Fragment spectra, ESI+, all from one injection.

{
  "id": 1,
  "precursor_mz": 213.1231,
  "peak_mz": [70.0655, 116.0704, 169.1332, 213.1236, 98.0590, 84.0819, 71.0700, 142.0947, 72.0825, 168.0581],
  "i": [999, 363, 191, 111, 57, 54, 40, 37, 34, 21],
  "ann": ["C4H8N+", "C5H10NO2+ (C5H7NO lost)", "C9H17N2O+ (CO2 lost)", "C10H17N2O3+ precursor", "C5H8NO+", "", "", "", "", ""]
}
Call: [M+H]+ of C10H16N2O3; probably Pro-Pro, O=C(O)C1CCCN1C(=O)C1CCCN1 or a near isomer. Class: Carboxylic acids and derivatives. RT 19 s.
Ranked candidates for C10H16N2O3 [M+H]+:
- Pro-Pro, O=C(O)C1CCCN1C(=O)C1CCCN1: 72%
- none of these: 28%

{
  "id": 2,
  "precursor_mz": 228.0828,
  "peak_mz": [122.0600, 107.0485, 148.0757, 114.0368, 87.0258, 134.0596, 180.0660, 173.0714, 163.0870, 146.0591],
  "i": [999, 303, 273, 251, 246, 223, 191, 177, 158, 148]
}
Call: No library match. Formula: undetermined. RT 39 s.

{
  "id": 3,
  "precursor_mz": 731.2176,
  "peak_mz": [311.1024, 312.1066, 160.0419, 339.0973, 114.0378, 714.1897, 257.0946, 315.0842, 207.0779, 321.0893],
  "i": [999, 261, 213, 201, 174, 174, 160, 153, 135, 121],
  "ann": ["", "", "C6H10NO2S+", "", "C5H8NS+", "C32H36N5O10S2+ (NH3 lost)", "", "", "", ""]
}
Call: C32H39N6O10S2+; most likely C32H38N6O10S2 as [M+H]+. No structure assigned. RT 162 s.
Ranked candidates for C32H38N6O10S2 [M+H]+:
- CC1(C)SC(C(NC(=O)C(N)c2ccc(O)cc2)C(=O)NC(C(=O)NC2C(=O)N3C2SC(C)(C)C3C(=O)O)c2ccc(O)cc2)NC1C(=O)O: 44%
- none of these: 56%

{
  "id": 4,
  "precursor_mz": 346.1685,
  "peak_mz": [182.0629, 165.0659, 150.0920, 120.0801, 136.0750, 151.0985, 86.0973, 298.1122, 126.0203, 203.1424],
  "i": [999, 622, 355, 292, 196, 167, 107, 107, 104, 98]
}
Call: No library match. Formula: undetermined. By mass alone: 120.0801 C8H10N+. Often a marker: 120.0801 (phenylalanine immonium); isomers are possible. RT 186 s.

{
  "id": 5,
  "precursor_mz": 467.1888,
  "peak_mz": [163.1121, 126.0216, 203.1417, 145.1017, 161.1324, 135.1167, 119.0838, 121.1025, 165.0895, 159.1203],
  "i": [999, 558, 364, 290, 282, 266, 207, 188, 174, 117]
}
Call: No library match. Formula: undetermined. By mass alone: 163.1121 C11H15O+, 161.1324 C12H17+, 145.1017 C11H13+, 135.1167 C10H15+. RT 189 s.

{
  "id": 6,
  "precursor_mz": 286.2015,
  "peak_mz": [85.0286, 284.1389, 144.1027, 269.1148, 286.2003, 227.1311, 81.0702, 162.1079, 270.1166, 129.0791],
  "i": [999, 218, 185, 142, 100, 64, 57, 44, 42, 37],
  "ann": ["C4H5O2+", "", "C7H14NO2+", "", "C15H28NO4+ precursor", "", "C6H9+", "", "", ""]
}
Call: Composition C15H28NO4+; not identified further. Class: Fatty Acyls. A better scan would help confirm this. RT 222 s.

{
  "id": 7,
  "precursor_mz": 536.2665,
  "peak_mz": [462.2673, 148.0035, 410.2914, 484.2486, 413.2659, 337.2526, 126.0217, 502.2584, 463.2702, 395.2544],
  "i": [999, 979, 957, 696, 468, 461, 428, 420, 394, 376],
  "ann": ["C26H40NO4S+ (H3NaO3 lost)", "", "C23H40NO5+", "", "C24H38NaO4+", "", "C2H8NO3S+", "", "", "C24H36NaO3+"]
}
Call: Tentatively CC(CCC(=O)NCCS(=O)(=O)O)C1CCC2C3C(O)CC4CC(O)CCC4(C)C3CC(=O)C12C or a related isomer (C26H43NO7S, [M+Na]+). RT 264 s.

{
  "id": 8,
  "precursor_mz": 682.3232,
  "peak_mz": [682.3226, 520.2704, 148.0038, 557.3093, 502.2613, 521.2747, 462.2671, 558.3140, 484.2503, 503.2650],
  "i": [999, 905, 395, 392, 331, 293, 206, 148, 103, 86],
  "ann": ["C32H53NNaO11S+ precursor", "C26H43NNaO6S+", "C2H7NNaO3S+", "", "", "", "", "", "", ""]
}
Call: C32H53NNaO11S+; most likely C32H53NO11S as [M+Na]+. No structure assigned. Class: Steroids and steroid derivatives. RT 270 s.
Ranked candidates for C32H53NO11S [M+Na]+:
- CC(CCC(=O)NCCS(=O)(=O)O)C1CCC2C3C(=O)CC4CC(OC5OC(CO)C(O)C(O)C5O)CCC4(C)C3CCC12C (in silico): 14%
- CC(CCC(=O)NCCS(=O)(=O)O)C1CCC2C3C(OC4OC(CO)C(O)C(O)C4O)CC4CC(=O)CCC4(C)C3CCC12C (in silico): 4%
- none of these: 82%

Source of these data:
Organism: Acinonyx jubatus
Mass spectrometer: maXis
Sample: method: C18 UHPLC, maXis Q-TOF, positive mode; treatment: beef-only diet; material: feces; extract: 50% methanol
Study: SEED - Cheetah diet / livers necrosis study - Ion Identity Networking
Keywords: cheetah, liver, diet, food, fecal
